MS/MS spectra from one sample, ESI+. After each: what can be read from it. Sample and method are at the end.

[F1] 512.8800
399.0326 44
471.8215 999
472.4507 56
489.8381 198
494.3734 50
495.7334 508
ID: Reads as inorganic or metal-containing ion. Observed at 5.6 min.

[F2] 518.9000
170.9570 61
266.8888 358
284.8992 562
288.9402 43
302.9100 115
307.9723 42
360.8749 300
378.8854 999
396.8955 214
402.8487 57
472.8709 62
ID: Reads as inorganic or metal-containing ion. Observed at 5.3 min.

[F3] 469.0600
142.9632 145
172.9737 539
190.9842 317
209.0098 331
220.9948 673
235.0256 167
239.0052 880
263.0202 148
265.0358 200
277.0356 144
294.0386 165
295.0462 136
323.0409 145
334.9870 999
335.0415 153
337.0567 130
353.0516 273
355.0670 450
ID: Reads as metal adduct ion. Observed at 5.3 min.

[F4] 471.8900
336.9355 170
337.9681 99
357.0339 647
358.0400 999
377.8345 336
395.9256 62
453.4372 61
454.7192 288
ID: Reads as inorganic or metal-containing ion. A better scan would help confirm this. Observed at 5.4 min.

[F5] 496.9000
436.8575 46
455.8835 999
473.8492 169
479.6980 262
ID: Reads as inorganic or metal-containing ion. Observed at 5.4 min.

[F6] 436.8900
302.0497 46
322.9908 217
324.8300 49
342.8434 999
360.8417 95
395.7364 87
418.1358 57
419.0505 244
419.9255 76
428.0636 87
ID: Reads as inorganic or metal-containing ion. A better scan would help confirm this. Observed at 5.8 min.

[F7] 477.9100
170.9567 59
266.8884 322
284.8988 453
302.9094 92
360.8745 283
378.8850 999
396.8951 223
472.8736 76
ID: Reads as inorganic or metal-containing ion. Observed at 5.3 min.

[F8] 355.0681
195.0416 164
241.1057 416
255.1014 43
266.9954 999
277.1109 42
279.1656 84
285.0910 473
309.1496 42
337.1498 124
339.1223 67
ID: Reads as siloxane background ion. A better scan would help confirm this. Observed at 5.6 min.

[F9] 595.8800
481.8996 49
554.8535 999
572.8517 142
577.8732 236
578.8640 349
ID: Reads as inorganic or metal-containing ion. Observed at 5.5 min.

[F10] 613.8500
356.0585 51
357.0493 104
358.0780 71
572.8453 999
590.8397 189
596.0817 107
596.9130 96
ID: Reads as inorganic or metal-containing ion. A better scan would help confirm this. Observed at 5.6 min.

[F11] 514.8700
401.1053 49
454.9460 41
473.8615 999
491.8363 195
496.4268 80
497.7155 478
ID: Reads as inorganic or metal-containing ion. Observed at 5.9 min.

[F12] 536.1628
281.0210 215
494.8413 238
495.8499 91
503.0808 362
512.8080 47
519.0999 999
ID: Reads as siloxane background ion. A better scan would help confirm this. Observed at 5.7 min.

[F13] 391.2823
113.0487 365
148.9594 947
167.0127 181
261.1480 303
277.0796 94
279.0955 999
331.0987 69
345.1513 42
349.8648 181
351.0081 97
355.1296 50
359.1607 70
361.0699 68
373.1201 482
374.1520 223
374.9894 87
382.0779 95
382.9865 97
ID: Best ion formula, uncertain: C24H39O4+. Some main peaks are unassigned, so the spectrum may be mixed. Observed at 5.8 min.

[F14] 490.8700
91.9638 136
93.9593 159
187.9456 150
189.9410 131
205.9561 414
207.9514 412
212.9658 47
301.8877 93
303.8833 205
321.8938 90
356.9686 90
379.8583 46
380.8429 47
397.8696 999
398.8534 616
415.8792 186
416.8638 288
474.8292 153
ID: Reads as inorganic or metal-containing ion. Observed at 5.5 min.

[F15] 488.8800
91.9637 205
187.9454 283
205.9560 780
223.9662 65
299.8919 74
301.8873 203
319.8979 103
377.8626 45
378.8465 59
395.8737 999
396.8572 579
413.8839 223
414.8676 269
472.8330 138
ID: Reads as inorganic or metal-containing ion. Observed at 5.4 min.

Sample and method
Organism: Homo sapiens
Instrument: LTQ Orbitrap Velos
Preparation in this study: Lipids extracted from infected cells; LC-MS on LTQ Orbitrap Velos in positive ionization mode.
Treatment: icSARS-CoV infection
Material: cells
Dose: MOI 5
Method: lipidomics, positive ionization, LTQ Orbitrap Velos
Time: 12 h post-infection
Strain: 2B4
Study: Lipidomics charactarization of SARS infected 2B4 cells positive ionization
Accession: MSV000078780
